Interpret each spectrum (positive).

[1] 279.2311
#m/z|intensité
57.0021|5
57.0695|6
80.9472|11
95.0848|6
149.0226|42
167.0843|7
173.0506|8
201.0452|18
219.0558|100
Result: The ion is C18H31O2+. A better scan would help confirm this. The spectrum may be mixed. Observed at 12.0 min. Energy setting: 35.

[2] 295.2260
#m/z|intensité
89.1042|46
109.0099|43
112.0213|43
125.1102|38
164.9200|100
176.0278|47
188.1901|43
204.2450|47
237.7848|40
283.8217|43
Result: Ion formula probably C18H31O3+. A better scan would help confirm this. Some main peaks are unassigned, so the spectrum may be mixed. The spectrum may be mixed. Observed at 12.0 min. Energy setting: 35.

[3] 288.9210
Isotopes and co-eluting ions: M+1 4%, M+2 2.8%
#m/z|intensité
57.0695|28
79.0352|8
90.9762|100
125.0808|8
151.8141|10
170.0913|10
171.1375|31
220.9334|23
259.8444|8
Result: No formula scored well. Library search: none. Observed at 12.1 min. Energy setting: 35.

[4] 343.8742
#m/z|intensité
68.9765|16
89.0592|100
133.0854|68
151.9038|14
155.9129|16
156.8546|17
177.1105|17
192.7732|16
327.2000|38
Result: No formula scored well. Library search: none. The spectrum may be mixed. Observed at 12.1 min. Energy setting: 35.

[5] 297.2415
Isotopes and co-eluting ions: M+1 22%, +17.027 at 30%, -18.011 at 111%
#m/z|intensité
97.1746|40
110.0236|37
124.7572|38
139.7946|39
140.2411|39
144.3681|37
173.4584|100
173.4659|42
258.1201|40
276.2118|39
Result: Ion formula probably C18H33O3+. A better scan would help confirm this. Some main peaks are unassigned, so the spectrum may be mixed. Observed at 12.1 min. Energy setting: 35.

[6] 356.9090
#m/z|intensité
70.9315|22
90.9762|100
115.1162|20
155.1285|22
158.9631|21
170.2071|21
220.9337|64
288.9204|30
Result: Likely inorganic or metal-containing ion. A better scan would help confirm this. (p = 0.78). Observed at 12.2 min. Energy setting: 35.

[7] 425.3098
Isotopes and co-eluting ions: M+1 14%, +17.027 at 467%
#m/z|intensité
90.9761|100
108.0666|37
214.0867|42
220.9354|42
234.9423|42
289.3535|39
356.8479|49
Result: Ion formula probably C21H45O8+. A better scan would help confirm this. Some main peaks are unassigned, so the spectrum may be mixed. Observed at 12.2 min. Energy setting: 35.

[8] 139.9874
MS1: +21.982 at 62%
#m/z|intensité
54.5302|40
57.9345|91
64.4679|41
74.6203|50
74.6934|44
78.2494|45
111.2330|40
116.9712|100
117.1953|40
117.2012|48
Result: Likely inorganic or metal-containing ion. (p = 0.80). Observed at 12.2 min. Energy setting: 35.

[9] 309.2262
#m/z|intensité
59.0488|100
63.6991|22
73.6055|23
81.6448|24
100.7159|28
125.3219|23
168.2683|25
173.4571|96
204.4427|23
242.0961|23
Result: The ion is C15H33O6+. A better scan would help confirm this. Some main peaks are unassigned, so the spectrum may be mixed. Observed at 12.3 min. Energy setting: 35.

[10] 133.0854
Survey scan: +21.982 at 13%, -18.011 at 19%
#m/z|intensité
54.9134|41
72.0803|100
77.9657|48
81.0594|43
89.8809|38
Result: Ion formula probably C6H13O3+. Some main peaks are unassigned, so the spectrum may be mixed. Observed at 12.3 min. Energy setting: 35.

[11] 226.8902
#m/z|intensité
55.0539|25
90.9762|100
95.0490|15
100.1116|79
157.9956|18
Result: Likely inorganic or metal-containing ion. A better scan would help confirm this. (p = 0.78) The spectrum may be mixed. Observed at 12.3 min. Energy setting: 35.

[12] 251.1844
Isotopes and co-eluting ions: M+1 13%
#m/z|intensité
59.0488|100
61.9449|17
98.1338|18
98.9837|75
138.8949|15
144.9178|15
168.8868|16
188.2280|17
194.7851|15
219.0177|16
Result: The ion is C12H27O5+. A better scan would help confirm this. Some main peaks are unassigned, so the spectrum may be mixed. Observed at 12.3 min. Energy setting: 35.

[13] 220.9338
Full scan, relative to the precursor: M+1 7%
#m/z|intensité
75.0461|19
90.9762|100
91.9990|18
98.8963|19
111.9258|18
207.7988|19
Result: Likely inorganic or metal-containing ion. (p = 0.65). Observed at 12.3 min. Energy setting: 35.

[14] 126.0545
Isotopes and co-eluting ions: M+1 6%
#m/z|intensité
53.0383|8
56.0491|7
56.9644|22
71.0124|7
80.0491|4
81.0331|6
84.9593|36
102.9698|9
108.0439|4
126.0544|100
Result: C6H8NO2+; most likely C6H7NO2 as [M+H]+. No structure assigned. Observed at 12.3 min. Energy setting: 35.

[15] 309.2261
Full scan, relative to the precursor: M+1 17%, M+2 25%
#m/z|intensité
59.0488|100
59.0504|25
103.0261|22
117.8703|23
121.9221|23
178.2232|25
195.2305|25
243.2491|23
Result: Ion formula probably C15H33O6+. A better scan would help confirm this. Observed at 12.4 min. Energy setting: 35.

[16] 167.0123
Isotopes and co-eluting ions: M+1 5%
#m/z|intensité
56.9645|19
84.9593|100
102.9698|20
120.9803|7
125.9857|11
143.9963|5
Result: Likely inorganic or metal-containing ion. (p = 0.80). Observed at 12.4 min. Energy setting: 35.

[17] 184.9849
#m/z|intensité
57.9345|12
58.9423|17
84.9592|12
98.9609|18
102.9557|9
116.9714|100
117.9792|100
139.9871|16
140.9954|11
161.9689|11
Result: Likely inorganic or metal-containing ion. (p = 0.80). Observed at 12.5 min. Energy setting: 35.

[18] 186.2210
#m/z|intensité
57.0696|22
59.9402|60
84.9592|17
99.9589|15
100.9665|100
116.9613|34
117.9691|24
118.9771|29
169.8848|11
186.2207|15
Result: The ion is C12H28N+. A better scan would help confirm this. Some main peaks are unassigned, so the spectrum may be mixed. The spectrum may be mixed. Observed at 12.5 min. Energy setting: 35.

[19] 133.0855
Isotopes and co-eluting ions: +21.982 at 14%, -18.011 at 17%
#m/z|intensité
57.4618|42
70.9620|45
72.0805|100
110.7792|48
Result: The ion is C6H13O3+. A better scan would help confirm this. Some main peaks are unassigned, so the spectrum may be mixed. Observed at 12.5 min. Energy setting: 35.

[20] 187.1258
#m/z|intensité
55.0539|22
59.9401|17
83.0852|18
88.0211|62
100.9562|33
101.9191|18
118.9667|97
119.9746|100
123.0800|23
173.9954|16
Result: The ion is C9H19N2S+. A better scan would help confirm this. Some main peaks are unassigned, so the spectrum may be mixed. The spectrum may be mixed. Observed at 12.5 min. Energy setting: 35.

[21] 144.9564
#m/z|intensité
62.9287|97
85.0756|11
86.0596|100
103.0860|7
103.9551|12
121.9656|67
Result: No formula scored well. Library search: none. The spectrum may be mixed. Observed at 12.5 min. Energy setting: 35.

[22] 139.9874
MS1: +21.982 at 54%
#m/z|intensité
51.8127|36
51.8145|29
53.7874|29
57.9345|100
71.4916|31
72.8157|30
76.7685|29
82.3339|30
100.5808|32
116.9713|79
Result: Likely inorganic or metal-containing ion. A better scan would help confirm this. (p = 0.78). Observed at 12.5 min. Energy setting: 35.

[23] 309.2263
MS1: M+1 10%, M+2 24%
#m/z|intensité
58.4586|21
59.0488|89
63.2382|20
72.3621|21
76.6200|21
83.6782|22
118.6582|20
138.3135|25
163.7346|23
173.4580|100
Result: Ion formula probably C15H33O6+. A better scan would help confirm this. Some main peaks are unassigned, so the spectrum may be mixed. Observed at 12.5 min. Energy setting: 35.

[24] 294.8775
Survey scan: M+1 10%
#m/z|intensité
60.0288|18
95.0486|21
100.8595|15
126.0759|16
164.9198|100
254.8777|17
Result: Likely inorganic or metal-containing ion. A better scan would help confirm this. (p = 0.78). Observed at 12.6 min. Energy setting: 35.

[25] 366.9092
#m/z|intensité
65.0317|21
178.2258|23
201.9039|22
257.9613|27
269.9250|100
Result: Likely inorganic or metal-containing ion. (p = 0.65). Observed at 12.6 min. Energy setting: 35.

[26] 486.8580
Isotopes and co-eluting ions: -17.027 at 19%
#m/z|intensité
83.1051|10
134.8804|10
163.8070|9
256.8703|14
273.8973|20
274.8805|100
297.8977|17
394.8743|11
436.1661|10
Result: Likely inorganic or metal-containing ion. (p = 0.80). Observed at 12.6 min. Energy setting: 35.

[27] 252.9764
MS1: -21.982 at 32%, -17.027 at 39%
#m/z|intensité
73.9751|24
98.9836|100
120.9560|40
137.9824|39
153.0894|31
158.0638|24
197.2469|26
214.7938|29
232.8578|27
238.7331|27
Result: Likely inorganic or metal-containing ion. (p = 0.65). Observed at 12.6 min. Energy setting: 35.

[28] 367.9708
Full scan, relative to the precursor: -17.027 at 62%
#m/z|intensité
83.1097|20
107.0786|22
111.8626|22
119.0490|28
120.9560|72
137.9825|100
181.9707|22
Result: Likely inorganic or metal-containing ion. (p = 0.65). Observed at 12.6 min. Energy setting: 35.

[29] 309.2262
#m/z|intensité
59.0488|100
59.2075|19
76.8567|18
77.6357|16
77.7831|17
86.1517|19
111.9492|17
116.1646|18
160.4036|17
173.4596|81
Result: The ion is C15H33O6+. A better scan would help confirm this. Some main peaks are unassigned, so the spectrum may be mixed. Observed at 12.6 min. Energy setting: 35.

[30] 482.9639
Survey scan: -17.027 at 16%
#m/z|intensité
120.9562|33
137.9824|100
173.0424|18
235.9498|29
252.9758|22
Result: Likely inorganic or metal-containing ion. (p = 0.80). Observed at 12.6 min. Energy setting: 35.

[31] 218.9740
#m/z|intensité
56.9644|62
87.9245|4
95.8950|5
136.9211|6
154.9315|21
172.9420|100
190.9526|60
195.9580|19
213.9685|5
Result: Likely inorganic or metal-containing ion. (p = 0.80). Observed at 12.6 min. Energy setting: 35.

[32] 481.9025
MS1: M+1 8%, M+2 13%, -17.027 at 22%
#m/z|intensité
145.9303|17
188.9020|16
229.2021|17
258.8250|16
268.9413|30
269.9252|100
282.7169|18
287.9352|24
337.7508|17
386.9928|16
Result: Likely inorganic or metal-containing ion. (p = 0.65). Observed at 12.7 min. Energy setting: 35.

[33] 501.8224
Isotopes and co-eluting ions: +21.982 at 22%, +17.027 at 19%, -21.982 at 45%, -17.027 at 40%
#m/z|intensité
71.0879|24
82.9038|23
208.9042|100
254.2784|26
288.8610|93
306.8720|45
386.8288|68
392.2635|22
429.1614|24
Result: Likely inorganic or metal-containing ion. (p = 0.80). Observed at 12.7 min. Energy setting: 35.

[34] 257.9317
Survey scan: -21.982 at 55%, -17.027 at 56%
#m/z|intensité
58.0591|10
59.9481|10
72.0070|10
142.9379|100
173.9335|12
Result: Likely inorganic or metal-containing ion. (p = 0.65). Observed at 12.7 min. Energy setting: 35.

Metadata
Organism or sample type: Homo sapiens
Mass spectrometer: Obitrap ID-X Tribrid
Decomposition stage: Skeletonised
Material: tibial bone
Method: HILIC, positive ESI, metabolomics
Clinical group: deceased body donor
Time: 219 days post-mortem
Dataset: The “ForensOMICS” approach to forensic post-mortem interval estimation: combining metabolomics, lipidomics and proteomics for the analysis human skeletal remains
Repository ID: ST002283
